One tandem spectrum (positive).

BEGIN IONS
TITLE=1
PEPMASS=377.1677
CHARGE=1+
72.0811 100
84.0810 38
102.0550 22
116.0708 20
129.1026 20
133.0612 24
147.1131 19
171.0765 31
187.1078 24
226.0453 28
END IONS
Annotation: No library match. Formula candidates: C14H25N4O8+ (78% of fragment height). Fragments with one fitting formula: 171.0765 C7H11N2O3+, 147.1131 C6H15N2O2+, 129.1026 C6H13N2O+, 116.0708 C5H10NO2+, 102.0550 C4H8NO2+, 84.0810 C5H10N+, 72.0811 C4H10N+. tR 0.3 min.

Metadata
Organism or sample type: Mus musculus
Acquired on: Q Exactive
Preparation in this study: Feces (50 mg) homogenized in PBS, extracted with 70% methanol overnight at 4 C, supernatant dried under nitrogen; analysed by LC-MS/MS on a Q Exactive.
Material: feces
Treatment: mono-colonized with Paraprevotella xylaniphila
Dataset: Mono-Colonized GF Reporter Mice
